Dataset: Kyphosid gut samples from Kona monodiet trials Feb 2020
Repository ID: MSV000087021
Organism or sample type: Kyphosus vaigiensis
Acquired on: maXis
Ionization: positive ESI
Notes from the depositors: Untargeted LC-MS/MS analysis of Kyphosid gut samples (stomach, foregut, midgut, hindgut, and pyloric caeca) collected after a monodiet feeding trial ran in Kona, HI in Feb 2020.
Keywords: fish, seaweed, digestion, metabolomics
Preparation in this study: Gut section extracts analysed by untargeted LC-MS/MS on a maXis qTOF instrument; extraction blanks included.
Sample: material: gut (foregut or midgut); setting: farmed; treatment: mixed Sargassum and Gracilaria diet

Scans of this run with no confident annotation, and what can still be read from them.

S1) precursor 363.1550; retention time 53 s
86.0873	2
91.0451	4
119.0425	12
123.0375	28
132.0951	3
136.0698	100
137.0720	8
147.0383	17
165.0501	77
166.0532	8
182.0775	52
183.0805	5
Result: Composition C18H23N2O6+; not identified further. This scan alone may not settle the call. Some main peaks are unassigned, so the spectrum may be mixed.

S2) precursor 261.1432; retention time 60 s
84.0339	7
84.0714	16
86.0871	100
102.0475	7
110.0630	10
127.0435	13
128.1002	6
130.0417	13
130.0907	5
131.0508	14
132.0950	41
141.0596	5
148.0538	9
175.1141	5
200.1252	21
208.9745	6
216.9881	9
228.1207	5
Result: Best ion formula, uncertain: C11H21N2O5+. This scan alone may not settle the call. Some main peaks are unassigned, so the spectrum may be mixed.

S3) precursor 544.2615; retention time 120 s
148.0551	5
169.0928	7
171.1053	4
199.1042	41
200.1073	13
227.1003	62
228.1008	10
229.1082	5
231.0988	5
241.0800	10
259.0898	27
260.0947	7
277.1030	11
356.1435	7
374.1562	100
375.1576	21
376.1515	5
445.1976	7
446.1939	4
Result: Tentatively CC(NC(=O)C(N)C(C)C)C(=O)N1CCCC1C(=O)NC(CCC(=O)O)C(=O)NC(CCC(=O)O)C(=O)O or a related isomer (C23H37N5O10, [M+H]+).
Peaks:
199.1042 C4H15N4O5+
231.0988 C9H15N2O5+
277.1030 C10H17N2O7+
356.1435 C15H22N3O7+
374.1562 C15H24N3O8+
Chance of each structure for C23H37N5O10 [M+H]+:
36% CC(NC(=O)C(N)C(C)C)C(=O)N1CCCC1C(=O)NC(CCC(=O)O)C(=O)NC(CCC(=O)O)C(=O)O
4% CC(N)C(=O)NC(C(=O)N1CCCC1C(=O)NC(CCC(=O)O)C(=O)NC(CCC(=O)O)C(=O)O)C(C)C (in silico)
60% not listed

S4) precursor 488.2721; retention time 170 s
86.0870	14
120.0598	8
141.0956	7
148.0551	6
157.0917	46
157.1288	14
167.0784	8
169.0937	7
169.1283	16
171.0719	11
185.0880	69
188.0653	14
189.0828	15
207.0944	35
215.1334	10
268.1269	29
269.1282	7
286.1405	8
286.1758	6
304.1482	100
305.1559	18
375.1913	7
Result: Likely formula C21H37N5O8 ([M+H]+, ion C21H38N5O8+).

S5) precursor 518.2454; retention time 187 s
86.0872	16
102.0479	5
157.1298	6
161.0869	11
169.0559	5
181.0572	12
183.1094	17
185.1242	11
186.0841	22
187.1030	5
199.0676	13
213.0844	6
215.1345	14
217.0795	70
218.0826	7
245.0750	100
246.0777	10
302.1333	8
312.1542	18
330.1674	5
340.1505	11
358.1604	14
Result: Likely formula C21H35N5O10 ([M+H]+, ion C21H36N5O10+).
Peaks:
183.1094 C4H15N4O4+
217.0795 C6H11N5O4+•
302.1333 C12H20N3O6+
312.1542 C14H22N3O5+
340.1505 C15H22N3O6+
358.1604 C15H24N3O7+
Chance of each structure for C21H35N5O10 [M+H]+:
7% CC(C)CC(NC(=O)C(CCC(=O)O)NC(=O)C(N)CC(=O)O)C(=O)NC(C)C(=O)NC(C)C(=O)O (in silico)
3% CCC(C)C(NC(=O)C(CCC(=O)O)NC(=O)C(N)CC(=O)O)C(=O)NC(C)C(=O)NC(C)C(=O)O (in silico)
90% not listed

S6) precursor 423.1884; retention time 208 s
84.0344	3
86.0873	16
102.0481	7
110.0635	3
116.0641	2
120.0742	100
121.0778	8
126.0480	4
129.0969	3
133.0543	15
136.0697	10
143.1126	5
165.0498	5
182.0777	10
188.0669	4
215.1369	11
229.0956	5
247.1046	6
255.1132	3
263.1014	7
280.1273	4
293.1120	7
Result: Best ion formula, uncertain: C19H27N4O7+. Another ion of the same compound would help confirm this. Some main peaks are unassigned, so the spectrum may be mixed.

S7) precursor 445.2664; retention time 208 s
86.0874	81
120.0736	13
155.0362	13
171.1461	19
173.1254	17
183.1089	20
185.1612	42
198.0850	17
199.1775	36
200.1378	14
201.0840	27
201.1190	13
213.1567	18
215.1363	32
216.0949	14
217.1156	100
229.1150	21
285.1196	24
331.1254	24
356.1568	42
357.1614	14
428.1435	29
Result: Best ion formula, uncertain: C20H37N4O7+. This scan alone may not settle the call. Some main peaks are unassigned, so the spectrum may be mixed.

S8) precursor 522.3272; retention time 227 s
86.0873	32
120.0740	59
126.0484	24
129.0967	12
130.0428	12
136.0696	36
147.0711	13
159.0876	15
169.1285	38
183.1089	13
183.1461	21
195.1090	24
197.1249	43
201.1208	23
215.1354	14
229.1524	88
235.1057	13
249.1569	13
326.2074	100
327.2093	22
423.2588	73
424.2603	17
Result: Best ion formula, uncertain: C26H44N5O6+. This scan alone may not settle the call.
Peaks:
159.0876 C5H11N4O2+
183.1089 C4H15N4O4+
195.1090 C5H15N4O4+
197.1249 C5H17N4O4+
326.2074 C16H28N3O4+
423.2588 C21H35N4O5+ loss of C5H9NO

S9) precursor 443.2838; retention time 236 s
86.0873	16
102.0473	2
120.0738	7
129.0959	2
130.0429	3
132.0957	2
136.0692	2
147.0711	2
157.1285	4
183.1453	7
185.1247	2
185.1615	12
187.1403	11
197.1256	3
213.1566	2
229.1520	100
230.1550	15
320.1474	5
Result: Best ion formula, uncertain: C21H39N4O6+. Some main peaks are unassigned, so the spectrum may be mixed.

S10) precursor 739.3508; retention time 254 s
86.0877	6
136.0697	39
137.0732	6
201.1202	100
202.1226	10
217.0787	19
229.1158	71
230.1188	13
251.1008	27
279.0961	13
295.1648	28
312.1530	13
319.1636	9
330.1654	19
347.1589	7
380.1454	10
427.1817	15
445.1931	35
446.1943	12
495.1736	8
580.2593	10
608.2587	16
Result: Likely formula C33H50N6O13 ([M+H]+, ion C33H51N6O13+).
Peaks:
229.1158 C8H15N5O3+•
295.1648 C15H23N2O4+
330.1654 C14H24N3O6+
495.1736 C21H27N4O10+
580.2593 C26H38N5O10+

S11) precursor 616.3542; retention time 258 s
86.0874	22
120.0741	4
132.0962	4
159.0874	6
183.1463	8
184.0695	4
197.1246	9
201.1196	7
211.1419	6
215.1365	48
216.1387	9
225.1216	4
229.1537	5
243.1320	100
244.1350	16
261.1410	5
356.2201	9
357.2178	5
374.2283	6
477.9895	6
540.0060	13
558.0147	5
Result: Likely formula C28H49N5O10 ([M+H]+, ion C28H50N5O10+). This scan alone may not settle the call.
Peaks:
159.0874 C5H11N4O2+
197.1246 C5H17N4O4+
243.1320 C9H17N5O3+•
374.2283 C17H32N3O6+

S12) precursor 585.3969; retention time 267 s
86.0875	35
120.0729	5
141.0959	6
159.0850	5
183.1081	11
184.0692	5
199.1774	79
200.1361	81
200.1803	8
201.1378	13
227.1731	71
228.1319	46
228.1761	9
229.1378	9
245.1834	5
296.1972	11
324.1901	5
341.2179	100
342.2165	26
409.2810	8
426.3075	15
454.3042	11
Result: Likely formula C28H52N6O7 ([M+H]+, ion C28H53N6O7+).
Peaks:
183.1081 C4H15N4O4+
228.1319 C8H16N6O2+•
296.1972 C15H26N3O3+
341.2179 C16H29N4O4+
342.2165 C17H30N2O5+•
409.2810 C21H37N4O4+
426.3075 C21H40N5O4+

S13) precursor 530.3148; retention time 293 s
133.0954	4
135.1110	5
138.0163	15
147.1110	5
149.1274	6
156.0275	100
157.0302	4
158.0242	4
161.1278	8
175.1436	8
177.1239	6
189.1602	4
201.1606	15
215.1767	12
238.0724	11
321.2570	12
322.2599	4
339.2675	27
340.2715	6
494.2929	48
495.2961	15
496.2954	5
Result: Likely formula C27H47NO7S ([M+H]+, ion C27H48NO7S+). This scan alone may not settle the call.
Peaks:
238.0724 C11H12NO5+
321.2570 C24H33+
339.2675 C24H35O+
494.2929 C27H44NO5S+ loss of 2 H2O
Chance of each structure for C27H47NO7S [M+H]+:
11% CC(CCC(=O)NC(CO)CS(=O)(=O)O)C1CCC2C3CCC4CC(O)CCC4(C)C3CC(O)C12C
6% CC(CCC(=O)NC(CO)CS(=O)(=O)O)C1CCC2C3C(O)CC4CC(O)CCC4(C)C3CCC12C (in silico)
3% CC(CCC(=O)NCC(O)CS(=O)(=O)O)C1CCC2C3C(O)CC4CC(O)CCC4(C)C3CCC12C (in silico)
80% not listed

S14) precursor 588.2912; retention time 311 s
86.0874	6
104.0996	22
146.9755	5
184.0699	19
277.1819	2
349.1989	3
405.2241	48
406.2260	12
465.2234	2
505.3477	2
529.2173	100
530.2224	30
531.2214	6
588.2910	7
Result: Likely formula C26H48NO10P ([M+Na]+, ion C26H48NNaO10P+).
Peaks:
529.2173 C23H39NaO10P+ loss of C3H9N
588.2910 C26H48NNaO10P+ precursor
Chance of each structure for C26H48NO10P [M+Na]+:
19% CCCCCC(O)C=CC1C(O)CC(O)C1CC=CCC(=O)OC(CO)COP(=O)([O-])OCC[N+](C)(C)C (in silico)
81% not listed

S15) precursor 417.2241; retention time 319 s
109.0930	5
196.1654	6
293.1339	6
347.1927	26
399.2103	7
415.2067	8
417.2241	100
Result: Best ion formula, uncertain: C22H34NaO6+. This scan alone may not settle the call.

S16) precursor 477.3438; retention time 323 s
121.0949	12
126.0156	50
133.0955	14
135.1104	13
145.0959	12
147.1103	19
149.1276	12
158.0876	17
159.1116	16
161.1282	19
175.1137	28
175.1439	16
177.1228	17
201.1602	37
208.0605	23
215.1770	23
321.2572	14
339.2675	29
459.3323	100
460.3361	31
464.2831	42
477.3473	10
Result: Best ion formula, uncertain: C26H45N4O4+.

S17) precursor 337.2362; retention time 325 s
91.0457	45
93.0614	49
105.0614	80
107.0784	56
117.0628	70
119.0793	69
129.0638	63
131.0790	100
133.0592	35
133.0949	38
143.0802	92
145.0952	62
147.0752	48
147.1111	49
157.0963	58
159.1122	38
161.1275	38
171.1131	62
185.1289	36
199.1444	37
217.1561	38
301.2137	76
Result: Best ion formula, uncertain: C20H33O4+. This scan alone may not settle the call. Some main peaks are unassigned, so the spectrum may be mixed.

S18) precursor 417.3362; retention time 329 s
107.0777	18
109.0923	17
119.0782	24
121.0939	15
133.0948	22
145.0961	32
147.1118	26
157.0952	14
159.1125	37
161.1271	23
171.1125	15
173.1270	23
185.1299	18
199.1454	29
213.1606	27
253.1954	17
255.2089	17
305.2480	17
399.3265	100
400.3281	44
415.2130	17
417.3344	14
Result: Composition C27H45O3+; not identified further. Some main peaks are unassigned, so the spectrum may be mixed.

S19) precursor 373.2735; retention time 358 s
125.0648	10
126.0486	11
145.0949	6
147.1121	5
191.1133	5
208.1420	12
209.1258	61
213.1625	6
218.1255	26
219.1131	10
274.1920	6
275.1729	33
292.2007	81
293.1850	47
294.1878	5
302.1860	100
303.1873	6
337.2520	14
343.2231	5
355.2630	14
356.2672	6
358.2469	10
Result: Best ion formula, uncertain: C24H37O3+. Some main peaks are unassigned, so the spectrum may be mixed.

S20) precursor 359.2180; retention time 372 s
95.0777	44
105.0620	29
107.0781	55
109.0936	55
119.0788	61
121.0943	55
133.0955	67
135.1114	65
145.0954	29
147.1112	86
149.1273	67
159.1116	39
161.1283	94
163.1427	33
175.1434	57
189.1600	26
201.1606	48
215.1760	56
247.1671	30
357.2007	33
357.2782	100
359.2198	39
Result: Best ion formula, uncertain: C20H32NaO4+. This scan alone may not settle the call. Some main peaks are unassigned, so the spectrum may be mixed.

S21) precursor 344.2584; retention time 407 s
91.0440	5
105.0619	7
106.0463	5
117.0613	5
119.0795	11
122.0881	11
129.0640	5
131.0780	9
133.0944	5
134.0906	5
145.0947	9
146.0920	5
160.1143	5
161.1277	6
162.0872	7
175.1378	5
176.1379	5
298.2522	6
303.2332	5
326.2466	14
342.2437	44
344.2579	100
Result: Best ion formula, uncertain: C22H34NO2+.

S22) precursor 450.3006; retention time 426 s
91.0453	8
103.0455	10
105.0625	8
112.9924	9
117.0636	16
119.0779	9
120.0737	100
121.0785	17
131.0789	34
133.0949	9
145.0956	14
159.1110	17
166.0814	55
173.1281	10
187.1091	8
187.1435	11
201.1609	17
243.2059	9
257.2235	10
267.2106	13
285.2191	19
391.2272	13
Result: Precursor loses C3H9N to 391.2272. No formula scored well. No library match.
